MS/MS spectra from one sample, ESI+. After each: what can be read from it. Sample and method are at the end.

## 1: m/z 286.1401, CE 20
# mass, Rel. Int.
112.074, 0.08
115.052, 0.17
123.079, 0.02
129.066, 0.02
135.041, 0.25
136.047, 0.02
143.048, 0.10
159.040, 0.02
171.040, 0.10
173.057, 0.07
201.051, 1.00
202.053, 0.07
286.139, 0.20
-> Composition C17H20NO3+; not identified further. This scan alone may not settle the call. Much of the strong signal is not assigned to this ion. It comes off at 448 s.

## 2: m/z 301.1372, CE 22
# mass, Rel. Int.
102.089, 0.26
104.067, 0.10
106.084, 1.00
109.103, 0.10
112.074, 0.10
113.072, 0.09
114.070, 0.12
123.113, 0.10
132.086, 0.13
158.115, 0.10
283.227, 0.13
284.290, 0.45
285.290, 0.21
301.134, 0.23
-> Tentative composition C16H22NaO4+. This scan alone may not settle the call. Much of the strong signal is not assigned to this ion. It comes off at 448 s.

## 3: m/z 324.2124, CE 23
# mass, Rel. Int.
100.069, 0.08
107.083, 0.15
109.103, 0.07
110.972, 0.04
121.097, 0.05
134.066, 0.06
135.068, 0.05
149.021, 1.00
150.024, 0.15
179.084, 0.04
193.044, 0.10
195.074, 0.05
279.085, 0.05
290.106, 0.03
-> Tentative composition C18H30NO4+. This scan alone may not settle the call. Much of the strong signal is not assigned to this ion. It comes off at 448 s.

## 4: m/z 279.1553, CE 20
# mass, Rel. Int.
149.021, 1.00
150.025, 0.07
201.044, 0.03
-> Composition C16H23O4+; not identified further. This scan alone may not settle the call. Much of the strong signal is not assigned to this ion. It comes off at 448 s.

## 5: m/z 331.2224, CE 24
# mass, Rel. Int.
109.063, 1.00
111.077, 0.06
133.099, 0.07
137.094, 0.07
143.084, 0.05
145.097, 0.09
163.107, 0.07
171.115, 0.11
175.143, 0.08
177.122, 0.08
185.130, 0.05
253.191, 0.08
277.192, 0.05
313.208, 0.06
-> [M+H]+ of C21H30O3; best candidate, uncertain: hydroxyprogesterone, CC(=O)C1(O)CCC2C3CCC4=CC(=O)CCC4(C)C3CCC21C. Class: Steroids and steroid derivatives. (p = 0.53). It comes off at 448 s.
Structure candidates for C21H30O3 [M+H]+, most likely first: hydroxyprogesterone, CC(=O)C1(O)CCC2C3CCC4=CC(=O)CCC4(C)C3CCC21C 0.53 | 16alpha-hydroxyprogesterone, CC(=O)C1C(O)CC2C3CCC4=CC(=O)CCC4(C)C3CCC21C 0.11 | CC(=O)C1CCC2(O)C3CCC4=CC(=O)CCC4(C)C3CCC12C 0.05 | CC(=O)C1(O)CC(C)C2C3CCC4=CC(=O)CCC4C3CCC21C 0.05 | 15beta-Hydroxyprogesterone, CC(=O)C1CC(O)C2C3CCC4=CC(=O)CCC4(C)C3CCC12C 0.03 | none of these 0.23
Assigned peaks: 277.192 C21H25+ (loss of 3 H2O) | 185.130 C14H17+ | 171.115 C13H15+ | 143.084 C11H11+ | 137.094 C9H13O+ | 109.063 C7H9O+

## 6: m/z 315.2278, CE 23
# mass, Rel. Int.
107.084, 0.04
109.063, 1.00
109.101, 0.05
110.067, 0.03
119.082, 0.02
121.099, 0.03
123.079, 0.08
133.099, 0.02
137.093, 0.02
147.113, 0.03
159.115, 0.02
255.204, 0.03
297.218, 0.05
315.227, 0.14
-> [M+H]+ of C21H30O2; best candidate, uncertain: progesterone, CC(=O)C1CCC2C3CCC4=CC(=O)CCC4(C)C3CCC12C. Class: Steroids and steroid derivatives. (p = 0.60). It comes off at 450 s.
Structure candidates for C21H30O2 [M+H]+, most likely first: progesterone, CC(=O)C1CCC2C3CCC4=CC(=O)CCC4(C)C3CCC12C 0.60 | C=C1CCC(O)CC1=CC=C1CCCC2(C)C(C(C)=O)CCC12 0.08 | CC(=O)C1CCC2C1CCC1(C)C2CCC2=CC(=O)CCC21C 0.07 | CC(C)C12CCC3C(CCC4=CC(=O)CCC43C)C1CCC2=O 0.04 | none of these 0.21
Assigned peaks: 315.227 C21H31O2+ (precursor) | 297.218 C21H29O+ (loss of H2O) | 123.079 C8H11O+ | 109.101 C8H13+ | 109.063 C7H9O+ | 107.084 C8H11+

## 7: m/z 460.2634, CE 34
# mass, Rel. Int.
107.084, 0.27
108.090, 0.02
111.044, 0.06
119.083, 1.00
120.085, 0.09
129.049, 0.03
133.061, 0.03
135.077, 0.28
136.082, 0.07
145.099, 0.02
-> Composition C26H38NO6+; not identified further. This scan alone may not settle the call. Much of the strong signal is not assigned to this ion. It comes off at 450 s.

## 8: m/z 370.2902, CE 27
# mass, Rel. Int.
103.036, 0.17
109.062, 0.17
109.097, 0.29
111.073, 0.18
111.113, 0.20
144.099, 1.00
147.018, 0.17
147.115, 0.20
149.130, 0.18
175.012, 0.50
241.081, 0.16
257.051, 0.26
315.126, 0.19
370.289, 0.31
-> Composition C21H40NO4+; not identified further. This scan alone may not settle the call. Much of the strong signal is not assigned to this ion. It comes off at 451 s.

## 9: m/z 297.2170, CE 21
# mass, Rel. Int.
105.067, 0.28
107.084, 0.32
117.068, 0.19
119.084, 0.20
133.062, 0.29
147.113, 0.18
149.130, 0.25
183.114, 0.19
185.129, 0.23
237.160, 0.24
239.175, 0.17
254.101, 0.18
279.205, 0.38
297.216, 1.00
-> Tentative composition C19H30NaO+. (p = 0.52). It comes off at 451 s.
Assigned peaks: 297.216 C19H30NaO+ (precursor) | 149.130 C11H17+ | 119.084 C9H11+ | 107.084 C8H11+

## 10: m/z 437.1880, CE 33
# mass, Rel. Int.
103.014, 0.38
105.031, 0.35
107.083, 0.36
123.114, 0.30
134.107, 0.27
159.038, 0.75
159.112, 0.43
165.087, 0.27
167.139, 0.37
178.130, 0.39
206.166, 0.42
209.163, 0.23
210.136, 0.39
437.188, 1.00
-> Tentative composition C24H30NaO6+. This ion alone may not settle the call. It comes off at 451 s.

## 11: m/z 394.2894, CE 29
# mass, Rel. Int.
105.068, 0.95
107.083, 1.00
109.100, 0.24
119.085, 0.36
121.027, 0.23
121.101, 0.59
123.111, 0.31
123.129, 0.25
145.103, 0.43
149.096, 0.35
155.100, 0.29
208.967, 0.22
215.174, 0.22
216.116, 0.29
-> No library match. No formula scored well. By mass alone: 149.096 C10H13O+, 121.101 C9H13+, 119.085 C9H11+, 109.100 C8H13+. It comes off at 454 s.

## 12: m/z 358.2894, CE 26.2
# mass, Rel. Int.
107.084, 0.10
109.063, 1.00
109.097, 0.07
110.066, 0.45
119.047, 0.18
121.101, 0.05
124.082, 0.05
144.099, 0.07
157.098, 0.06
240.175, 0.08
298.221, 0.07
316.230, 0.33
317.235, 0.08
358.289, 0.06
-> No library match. No formula scored well. By mass alone: 121.101 C9H13+, 107.084 C8H11+. It comes off at 455 s.

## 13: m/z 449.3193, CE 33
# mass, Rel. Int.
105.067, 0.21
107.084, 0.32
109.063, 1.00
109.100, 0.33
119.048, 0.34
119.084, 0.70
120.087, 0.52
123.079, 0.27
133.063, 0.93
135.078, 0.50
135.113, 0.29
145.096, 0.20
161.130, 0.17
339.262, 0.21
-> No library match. No formula scored well. By mass alone: 145.096 C6H13N2O2+, 119.084 C9H11+, 109.100 C8H13+, 107.084 C8H11+. It comes off at 456 s.

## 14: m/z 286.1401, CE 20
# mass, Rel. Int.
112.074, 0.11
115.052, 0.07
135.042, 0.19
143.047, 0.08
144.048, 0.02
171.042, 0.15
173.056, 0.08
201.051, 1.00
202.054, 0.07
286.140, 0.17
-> Composition C17H20NO3+; not identified further. This scan alone may not settle the call. Much of the strong signal is not assigned to this ion. It comes off at 457 s.

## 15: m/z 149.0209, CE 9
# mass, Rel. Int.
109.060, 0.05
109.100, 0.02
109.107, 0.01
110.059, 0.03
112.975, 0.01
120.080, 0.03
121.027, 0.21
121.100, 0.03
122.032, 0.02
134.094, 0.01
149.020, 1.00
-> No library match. No formula scored well. Mass differences fit CO to 121.027. It comes off at 458 s.

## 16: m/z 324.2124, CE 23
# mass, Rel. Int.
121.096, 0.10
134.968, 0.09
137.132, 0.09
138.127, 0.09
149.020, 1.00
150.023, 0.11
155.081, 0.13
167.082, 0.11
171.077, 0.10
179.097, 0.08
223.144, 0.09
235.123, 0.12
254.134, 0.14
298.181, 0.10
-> Composition C18H30NO4+; not identified further. This scan alone may not settle the call. Much of the strong signal is not assigned to this ion. It comes off at 458 s.

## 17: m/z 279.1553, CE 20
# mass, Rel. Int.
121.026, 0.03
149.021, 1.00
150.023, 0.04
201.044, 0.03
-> Composition C16H23O4+; not identified further. This scan alone may not settle the call. Much of the strong signal is not assigned to this ion. It comes off at 458 s.

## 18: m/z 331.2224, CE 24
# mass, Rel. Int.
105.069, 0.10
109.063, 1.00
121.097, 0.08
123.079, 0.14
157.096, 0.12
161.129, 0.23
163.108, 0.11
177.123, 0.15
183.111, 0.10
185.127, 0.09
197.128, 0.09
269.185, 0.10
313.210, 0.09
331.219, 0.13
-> Tentative composition C19H32NaO3+. It comes off at 458 s.

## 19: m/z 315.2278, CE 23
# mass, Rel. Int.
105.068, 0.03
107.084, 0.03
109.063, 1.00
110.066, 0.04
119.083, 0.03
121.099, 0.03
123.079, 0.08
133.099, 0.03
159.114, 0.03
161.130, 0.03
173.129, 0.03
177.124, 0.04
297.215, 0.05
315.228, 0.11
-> Tentative composition C21H31O2+. The call may need more than this one scan. (p = 0.62). It comes off at 460 s.
Structure candidates for C21H30O2 [M+H]+, most likely first: progesterone, CC(=O)C1CCC2C3CCC4=CC(=O)CCC4(C)C3CCC12C 0.32 | C=C1CCC(O)CC1=CC=C1CCCC2(C)C(C(C)=O)CCC12 0.04 | CC(=O)C1CCC2C1CCC1(C)C2CCC2=CC(=O)CCC21C 0.04 | none of these 0.60
Assigned peaks: 315.228 C21H31O2+ (precursor) | 123.079 C8H11O+ | 109.063 C7H9O+

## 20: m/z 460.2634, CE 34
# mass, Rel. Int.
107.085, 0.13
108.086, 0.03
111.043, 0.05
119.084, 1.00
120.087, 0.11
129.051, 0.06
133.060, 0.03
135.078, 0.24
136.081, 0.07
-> Composition C26H38NO6+; not identified further. This scan alone may not settle the call. Much of the strong signal is not assigned to this ion. It comes off at 460 s.

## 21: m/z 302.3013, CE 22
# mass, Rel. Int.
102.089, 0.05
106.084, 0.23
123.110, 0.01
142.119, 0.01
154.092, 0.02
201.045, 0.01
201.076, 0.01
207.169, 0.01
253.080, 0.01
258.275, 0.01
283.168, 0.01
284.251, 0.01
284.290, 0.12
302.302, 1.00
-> Composition C18H40NO2+; not identified further. This scan alone may not settle the call. It comes off at 460 s.

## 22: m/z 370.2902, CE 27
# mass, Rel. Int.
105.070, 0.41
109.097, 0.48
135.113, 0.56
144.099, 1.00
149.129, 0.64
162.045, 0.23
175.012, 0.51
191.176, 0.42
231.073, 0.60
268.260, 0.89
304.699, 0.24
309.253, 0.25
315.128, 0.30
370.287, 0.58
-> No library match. No formula scored well. By mass alone: 105.070 C8H9+. It comes off at 461 s.

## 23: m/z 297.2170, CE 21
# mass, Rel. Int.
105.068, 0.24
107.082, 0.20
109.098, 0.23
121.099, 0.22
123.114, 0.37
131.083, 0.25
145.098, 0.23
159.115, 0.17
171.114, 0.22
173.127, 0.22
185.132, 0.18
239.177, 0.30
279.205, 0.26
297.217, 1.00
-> Tentative composition C19H30NaO+. It comes off at 461 s.

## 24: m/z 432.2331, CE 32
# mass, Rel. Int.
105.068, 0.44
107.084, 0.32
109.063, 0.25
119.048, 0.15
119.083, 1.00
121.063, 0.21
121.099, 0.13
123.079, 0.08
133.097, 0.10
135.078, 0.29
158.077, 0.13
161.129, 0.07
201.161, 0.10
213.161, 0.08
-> Tentative composition C24H34NO6+. This scan alone may not settle the call. Much of the strong signal is not assigned to this ion. It comes off at 461 s.

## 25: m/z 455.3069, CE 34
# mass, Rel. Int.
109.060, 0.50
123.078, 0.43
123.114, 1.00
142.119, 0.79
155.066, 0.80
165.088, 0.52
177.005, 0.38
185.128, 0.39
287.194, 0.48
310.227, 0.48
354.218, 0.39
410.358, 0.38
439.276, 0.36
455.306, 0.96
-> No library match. No formula scored well. It comes off at 463 s.

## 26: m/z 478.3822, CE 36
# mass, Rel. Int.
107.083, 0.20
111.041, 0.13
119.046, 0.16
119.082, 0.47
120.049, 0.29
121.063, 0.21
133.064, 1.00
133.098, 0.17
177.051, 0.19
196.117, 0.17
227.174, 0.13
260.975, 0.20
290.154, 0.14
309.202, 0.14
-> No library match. No formula scored well. It comes off at 463 s.

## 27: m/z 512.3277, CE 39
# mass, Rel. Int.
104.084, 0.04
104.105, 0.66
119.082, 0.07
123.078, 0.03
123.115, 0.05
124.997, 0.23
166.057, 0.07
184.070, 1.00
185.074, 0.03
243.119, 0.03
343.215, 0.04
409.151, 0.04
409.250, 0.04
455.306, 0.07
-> Tentative composition C24H51NO8P+. This scan alone may not settle the call. It comes off at 464 s.

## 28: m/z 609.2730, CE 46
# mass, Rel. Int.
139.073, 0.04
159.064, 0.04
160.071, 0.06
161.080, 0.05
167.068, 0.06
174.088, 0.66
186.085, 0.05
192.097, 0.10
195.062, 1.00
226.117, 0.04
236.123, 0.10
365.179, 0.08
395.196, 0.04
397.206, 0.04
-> Composition C33H41N2O9+; not identified further. It comes off at 467 s.

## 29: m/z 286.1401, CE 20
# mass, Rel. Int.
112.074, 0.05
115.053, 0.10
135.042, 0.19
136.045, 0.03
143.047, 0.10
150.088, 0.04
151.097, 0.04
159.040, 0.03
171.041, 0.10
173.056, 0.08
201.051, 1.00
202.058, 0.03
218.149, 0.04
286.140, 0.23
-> Composition C17H20NO3+; not identified further. This scan alone may not settle the call. Much of the strong signal is not assigned to this ion. It comes off at 467 s.

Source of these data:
Organism: Homo sapiens
Acquired on: Agilent 6550 QTOF
Sample metadata: clinical group: unexplained infertility; material: follicular fluid; method: RPLC positive mode; sample source: Follicular fluid; fertility status: UI
Study: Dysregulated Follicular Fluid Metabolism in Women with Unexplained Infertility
